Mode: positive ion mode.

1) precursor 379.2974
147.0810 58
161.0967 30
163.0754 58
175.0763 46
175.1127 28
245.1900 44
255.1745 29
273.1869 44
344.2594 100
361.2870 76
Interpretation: Best ion formula, uncertain: C22H39N2O3+. A better scan would help confirm this. Confidence 0.75. It comes off at 4.8 min.
Fragment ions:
m/z 147.0810 C10H11O+
m/z 161.0967 C11H13O+
m/z 163.0754 C10H11O2+
m/z 175.0763 C11H11O2+
m/z 175.1127 C12H15O+
m/z 245.1900 C17H25O+ (loss of C5H14N2O2)
m/z 344.2594 C22H34NO2+ (loss of H2O + NH3)
m/z 361.2870 C22H37N2O2+ (loss of H2O)

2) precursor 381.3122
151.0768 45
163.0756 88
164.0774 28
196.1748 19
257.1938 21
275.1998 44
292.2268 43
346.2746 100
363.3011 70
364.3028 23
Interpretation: Best ion formula, uncertain: C22H41N2O3+. Confidence 0.55. It comes off at 5.1 min.
Fragment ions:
m/z 163.0756 C10H11O2+
m/z 292.2268 C18H30NO2+ (loss of C4H11NO)
m/z 346.2746 C22H36NO2+ (loss of H2O + NH3)
m/z 363.3011 C22H39N2O2+ (loss of H2O)

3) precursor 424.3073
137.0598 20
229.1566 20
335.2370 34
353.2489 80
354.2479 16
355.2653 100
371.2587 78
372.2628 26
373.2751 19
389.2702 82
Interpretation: The ion is C24H42NO5+. Class: Steroids and steroid derivatives. Confidence 0.98. It comes off at 5.2 min.
Fragment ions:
m/z 137.0598 C8H9O2+
m/z 335.2370 C24H31O+ (loss of H11NO4)
m/z 353.2489 C24H33O2+ (loss of H9NO3)
m/z 371.2587 C24H35O3+ (loss of 2 H2O + NH3)
m/z 389.2702 C24H37O4+ (loss of H2O + NH3)

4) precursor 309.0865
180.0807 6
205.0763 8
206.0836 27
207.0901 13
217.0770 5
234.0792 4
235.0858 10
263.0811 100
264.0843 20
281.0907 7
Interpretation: [M+H]+ of C17H12N2O4, probably Flazin, O=C(O)c1cc2c([nH]c3ccccc32)c(-c2ccc(CO)o2)n1. Confidence 0.81. It comes off at 4.1 min.
Chance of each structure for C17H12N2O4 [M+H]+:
Flazin, O=C(O)c1cc2c([nH]c3ccccc32)c(-c2ccc(CO)o2)n1 0.81
none of these 0.19
Fragment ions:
m/z 180.0807 C13H10N+ (loss of C4H3NO4)
m/z 205.0763 C14H9N2+ (loss of C3H4O4)
m/z 206.0836 C14H10N2+•
m/z 217.0770 C15H9N2+ (loss of C2H4O4)
m/z 235.0858 C15H11N2O+ (loss of C2H2O3)
m/z 263.0811 C16H11N2O2+ (loss of CH2O2)
m/z 281.0907 C16H13N2O3+ (loss of CO)

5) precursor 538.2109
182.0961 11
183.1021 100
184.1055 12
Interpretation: Best ion formula, uncertain: C22H36NO14+. A better scan would help confirm this. Confidence 0.79. It comes off at 3.9 min.
Fragment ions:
m/z 182.0961 C13H12N+
m/z 183.1021 C10H15O3+

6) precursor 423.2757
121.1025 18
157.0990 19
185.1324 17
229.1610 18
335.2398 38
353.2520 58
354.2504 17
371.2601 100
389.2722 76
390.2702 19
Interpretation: The ion is C24H39O6+. A better scan would help confirm this. It comes off at 5.2 min.

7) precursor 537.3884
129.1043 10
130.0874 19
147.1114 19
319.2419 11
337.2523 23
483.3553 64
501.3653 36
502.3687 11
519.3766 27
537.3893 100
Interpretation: The ion is C30H53N2O6+. A better scan would help confirm this. It comes off at 4.3 min.

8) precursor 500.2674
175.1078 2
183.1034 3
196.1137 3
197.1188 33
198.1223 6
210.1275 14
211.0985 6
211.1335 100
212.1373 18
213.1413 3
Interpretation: Best ion formula, uncertain: C28H38NO7+. A better scan would help confirm this. Confidence 0.54. It comes off at 5.1 min.
Fragment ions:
m/z 197.1188 C14H15N+•
m/z 210.1275 C15H16N+
m/z 211.1335 C12H19O3+

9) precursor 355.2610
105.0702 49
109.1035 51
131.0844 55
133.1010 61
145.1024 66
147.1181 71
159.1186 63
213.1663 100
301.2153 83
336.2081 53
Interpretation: The ion is C24H35O2+. A better scan would help confirm this. It comes off at 4.7 min.

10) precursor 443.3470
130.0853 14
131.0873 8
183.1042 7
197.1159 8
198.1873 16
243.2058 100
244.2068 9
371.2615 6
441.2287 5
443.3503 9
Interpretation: Formula candidates: C24H47N2O5+ (51% of fragment height). It comes off at 4.3 min.

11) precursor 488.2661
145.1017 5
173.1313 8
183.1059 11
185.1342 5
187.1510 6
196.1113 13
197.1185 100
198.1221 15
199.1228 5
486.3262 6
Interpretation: Best ion formula, uncertain: C27H38NO7+. A better scan would help confirm this. It comes off at 4.7 min.

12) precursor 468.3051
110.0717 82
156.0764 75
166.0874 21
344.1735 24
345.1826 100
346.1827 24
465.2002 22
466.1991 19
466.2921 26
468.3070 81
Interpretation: Best ion formula, uncertain: C24H42N3O6+. A better scan would help confirm this. It comes off at 3.9 min.

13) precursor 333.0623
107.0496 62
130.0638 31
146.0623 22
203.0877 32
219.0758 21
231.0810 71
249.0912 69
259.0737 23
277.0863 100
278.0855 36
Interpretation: The ion is C12H14N4NaO4S+. Another ion of the same compound would help confirm this. It comes off at 3.8 min.

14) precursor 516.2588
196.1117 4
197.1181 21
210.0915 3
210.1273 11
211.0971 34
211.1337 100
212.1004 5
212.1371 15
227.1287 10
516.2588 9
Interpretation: Best ion formula, uncertain: C28H38NO8+. A better scan would help confirm this. Confidence 0.66. It comes off at 4.4 min.
Fragment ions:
m/z 197.1181 C11H17O3+
m/z 210.1273 C15H16N+
m/z 211.0971 C11H15O4+
m/z 211.1337 C12H19O3+
m/z 227.1287 C12H19O4+
m/z 516.2588 C28H38NO8+ precursor

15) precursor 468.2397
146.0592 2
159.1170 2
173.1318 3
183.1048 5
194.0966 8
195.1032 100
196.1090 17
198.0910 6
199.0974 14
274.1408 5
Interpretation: Formula candidates: C24H38NO6S+ (86% of fragment height). It comes off at 5.1 min.

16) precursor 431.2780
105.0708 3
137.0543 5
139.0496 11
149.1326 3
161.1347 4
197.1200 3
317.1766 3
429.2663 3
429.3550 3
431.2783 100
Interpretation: Best ion formula, uncertain: C24H40NaO5+. A better scan would help confirm this. It comes off at 5.0 min.

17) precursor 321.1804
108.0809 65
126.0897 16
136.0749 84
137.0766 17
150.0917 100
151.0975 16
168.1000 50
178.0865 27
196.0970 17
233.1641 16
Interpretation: Likely formula C17H24N2O4 ([M+H]+, ion C17H25N2O4+). Confidence 0.85. It comes off at 3.9 min.
Fragment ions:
m/z 108.0809 C7H10N+
m/z 136.0749 C8H10NO+ (loss of C9H15NO3)
m/z 150.0917 C9H12NO+ (loss of C8H13NO3)
m/z 178.0865 C10H12NO2+ (loss of C7H13NO2)
m/z 196.0970 C10H14NO3+ (loss of C7H11NO)
m/z 233.1641 C14H21N2O+ (loss of C3H4O3)

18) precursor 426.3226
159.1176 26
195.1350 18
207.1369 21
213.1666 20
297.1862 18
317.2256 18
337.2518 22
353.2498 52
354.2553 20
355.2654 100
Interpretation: The ion is C24H44NO5+. Some main peaks are unassigned, so the spectrum may be mixed. It comes off at 4.9 min.

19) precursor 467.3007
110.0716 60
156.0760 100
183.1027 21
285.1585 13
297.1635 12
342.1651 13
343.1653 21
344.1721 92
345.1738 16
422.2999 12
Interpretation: Small ions: 156.0760 C6H10N3O2+. It comes off at 3.9 min.

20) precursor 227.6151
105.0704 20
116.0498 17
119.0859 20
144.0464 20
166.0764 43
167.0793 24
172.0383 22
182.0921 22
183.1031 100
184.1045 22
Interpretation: No annotation. It comes off at 4.3 min.

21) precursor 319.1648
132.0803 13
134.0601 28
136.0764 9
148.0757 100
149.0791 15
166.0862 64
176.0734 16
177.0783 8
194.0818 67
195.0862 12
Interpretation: Likely formula C17H22N2O4 ([M+H]+, ion C17H23N2O4+). Confidence 0.85. It comes off at 3.8 min.
Fragment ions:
m/z 132.0803 C9H10N+ (loss of C8H13NO4)
m/z 134.0601 C8H8NO+ (loss of C9H15NO3)
m/z 136.0764 C8H10NO+ (loss of C9H13NO3)
m/z 148.0757 C9H10NO+ (loss of C8H13NO3)
m/z 166.0862 C9H12NO2+ (loss of C8H11NO2)
m/z 194.0818 C10H12NO3+ (loss of C7H11NO)

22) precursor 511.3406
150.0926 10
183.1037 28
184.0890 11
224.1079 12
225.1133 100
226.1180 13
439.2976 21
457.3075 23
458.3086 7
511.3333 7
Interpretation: Best ion formula, uncertain: C27H47N2O7+. A better scan would help confirm this. Confidence 0.50. It comes off at 4.8 min.
Fragment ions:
m/z 183.1037 C13H13N+•
m/z 184.0890 C13H12O+•
m/z 224.1079 C15H14NO+
m/z 225.1133 C12H17O4+
m/z 439.2976 C27H39N2O3+ (loss of H8O4)
m/z 457.3075 C27H41N2O4+ (loss of 3 H2O)
m/z 511.3333 C27H47N2O7+ precursor

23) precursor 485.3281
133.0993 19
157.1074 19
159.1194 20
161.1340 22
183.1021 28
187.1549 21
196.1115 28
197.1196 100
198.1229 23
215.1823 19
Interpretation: Best ion formula, uncertain: C30H45O5+. A better scan would help confirm this. Some main peaks are unassigned, so the spectrum may be mixed. It comes off at 4.9 min.

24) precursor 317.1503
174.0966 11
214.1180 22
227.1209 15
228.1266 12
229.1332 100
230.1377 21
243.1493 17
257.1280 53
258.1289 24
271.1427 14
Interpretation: Likely formula C17H20N2O4 ([M+H]+, ion C17H21N2O4+). Confidence 0.73. It comes off at 3.9 min.
Fragment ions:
m/z 228.1266 C14H16N2O+•
m/z 229.1332 C14H17N2O+ (loss of C3H4O3)
m/z 243.1493 C15H19N2O+ (loss of C2H2O3)
m/z 257.1280 C15H17N2O2+ (loss of C2H4O2)
m/z 271.1427 C16H19N2O2+ (loss of CH2O2)

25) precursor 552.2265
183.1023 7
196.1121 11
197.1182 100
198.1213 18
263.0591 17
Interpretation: Best ion formula, uncertain: C23H38NO14+. A better scan would help confirm this. Confidence 0.76. It comes off at 4.1 min.
Fragment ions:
m/z 183.1023 C10H15O3+
m/z 196.1121 C14H14N+
m/z 197.1182 C11H17O3+
m/z 263.0591 C16H9NO3+•

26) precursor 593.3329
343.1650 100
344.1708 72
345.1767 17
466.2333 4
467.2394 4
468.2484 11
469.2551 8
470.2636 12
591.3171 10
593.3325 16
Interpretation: Likely formula C33H44N4O6 ([M+H]+, ion C33H45N4O6+). Class: Tetrapyrroles and derivatives. Confidence 0.88. It comes off at 4.2 min.
Chance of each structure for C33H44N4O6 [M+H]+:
CCC1=C(C)C(=O)NC1CC1=NC(=Cc2[nH]c(CC3NC(=O)C(CC)C3C)c(C)c2CCC(=O)O)C(CCC(=O)O)=C1C (in silico) 0.12
CCC=C(C)C(Cc1[nH]c(C=C2N=C(CC3NC(=O)C(C)=C3CC)C(C)=C2CCC(=O)O)c(CCC(=O)O)c1C)NC=O 0.04
none of these 0.84
Fragment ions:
m/z 343.1650 C19H23N2O4+
m/z 344.1708 C14H24N4O6+•
m/z 466.2333 C26H32N3O5+ (loss of C7H13NO)
m/z 468.2484 C26H34N3O5+ (loss of C7H11NO)
m/z 470.2636 C26H36N3O5+ (loss of C7H9NO)
m/z 593.3325 C33H45N4O6+ precursor

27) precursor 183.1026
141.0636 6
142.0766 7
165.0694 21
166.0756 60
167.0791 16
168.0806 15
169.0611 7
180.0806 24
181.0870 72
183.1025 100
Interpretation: Mass differences fit NH3 to 166.0756. It comes off at 4.2 min.

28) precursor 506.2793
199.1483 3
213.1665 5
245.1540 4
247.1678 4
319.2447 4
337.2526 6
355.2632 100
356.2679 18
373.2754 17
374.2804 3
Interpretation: The ion is C24H44NO8S+. A better scan would help confirm this. It comes off at 4.6 min.

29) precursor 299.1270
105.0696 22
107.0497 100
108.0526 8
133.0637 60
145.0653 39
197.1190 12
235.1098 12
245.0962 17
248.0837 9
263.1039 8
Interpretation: The ion is C18H19O4+. A better scan would help confirm this. Confidence 0.98. It comes off at 4.4 min.
Chance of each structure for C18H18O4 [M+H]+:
Enterolactone, O=C1OCC(Cc2cccc(O)c2)C1Cc1cccc(O)c1 0.25
3,4-bis[(4-hydroxyphenyl)methyl]oxolan-2-one, O=C1OCC(Cc2ccc(O)cc2)C1Cc1ccc(O)cc1 0.06
none of these 0.69
Fragment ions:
m/z 105.0696 C8H9+ (loss of C10H10O4)
m/z 107.0497 C7H7O+ (loss of C11H12O3)
m/z 145.0653 C10H9O+ (loss of C8H10O3)
m/z 245.0962 C18H13O+ (loss of 3 H2O)

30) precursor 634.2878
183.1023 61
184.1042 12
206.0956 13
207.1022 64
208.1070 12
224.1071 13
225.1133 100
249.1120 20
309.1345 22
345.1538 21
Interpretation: Unknown. It comes off at 4.1 min.

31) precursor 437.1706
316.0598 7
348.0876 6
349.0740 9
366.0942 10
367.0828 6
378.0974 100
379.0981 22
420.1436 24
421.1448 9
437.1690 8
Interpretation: Mass differences fit NH3 to 420.1436, C3H9N to 378.0974. Formula candidates: C16H29N4O8S+ (61% of fragment height). It comes off at 3.8 min.

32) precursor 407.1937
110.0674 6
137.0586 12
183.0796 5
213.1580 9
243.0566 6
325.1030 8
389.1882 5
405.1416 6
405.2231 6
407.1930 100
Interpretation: The ion is C22H28N2NaO4+. Another ion of the same compound would help confirm this. It comes off at 3.8 min.

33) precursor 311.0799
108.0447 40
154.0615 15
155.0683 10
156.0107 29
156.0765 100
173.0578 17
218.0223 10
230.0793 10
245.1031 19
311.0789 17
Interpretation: [M+H]+ of C12H14N4O4S, probably Sulfadimethoxine, COc1cc(NS(=O)(=O)c2ccc(N)cc2)nc(OC)n1. Confidence 0.78. It comes off at 3.8 min.
Chance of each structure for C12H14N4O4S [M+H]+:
Sulfadimethoxine, COc1cc(NS(=O)(=O)c2ccc(N)cc2)nc(OC)n1 0.78
sulphamoprine, COc1cc(OC)nc(NS(=O)(=O)c2ccc(N)cc2)n1 0.09
Sulfadoxine, COc1ncnc(NS(=O)(=O)c2ccc(N)cc2)c1OC 0.05
none of these 0.08
Fragment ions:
m/z 108.0447 C6H6NO+
m/z 154.0615 C6H8N3O2+ (piece *Nc1cc(OC)nc(OC)n1)
m/z 155.0683 C6H9N3O2+•
m/z 156.0107 C6H6NO2S+ (piece *S(=O)(=O)c1ccc(N)cc1)
m/z 156.0765 C6H10N3O2+ (piece *Nc1cc(OC)nc(OC)n1)
m/z 173.0578 C9H7N3O+•
m/z 218.0223 C6H8N3O4S+ (piece *S(=O)(=O)Nc1cc(OC)nc(OC)n1)
m/z 245.1031 C12H13N4O2+ (loss of H2O2S)
m/z 311.0789 C12H15N4O4S+ precursor

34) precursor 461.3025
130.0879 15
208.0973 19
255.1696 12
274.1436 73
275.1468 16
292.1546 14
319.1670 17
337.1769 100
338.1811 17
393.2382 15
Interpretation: Best ion formula, uncertain: C26H41N2O5+. A better scan would help confirm this. Confidence 0.73. It comes off at 4.9 min.
Fragment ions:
m/z 208.0973 C11H14NO3+
m/z 255.1696 C13H23N2O3+
m/z 274.1436 C16H20NO3+ (loss of C10H21NO2)
m/z 292.1546 C16H22NO4+ (loss of C10H19NO)
m/z 319.1670 C17H23N2O4+ (loss of C9H18O)
m/z 337.1769 C17H25N2O5+ (loss of C9H16)
m/z 393.2382 C21H33N2O5+ (loss of C5H8)

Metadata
Organism: Mus musculus
Acquired on: impact
Sample: health: healthy; extract: methanol-water (1:1); method: C18 RP-UHPLC, Bruker Maxis Impact, positive ESI; material: caecum tissue
Dataset: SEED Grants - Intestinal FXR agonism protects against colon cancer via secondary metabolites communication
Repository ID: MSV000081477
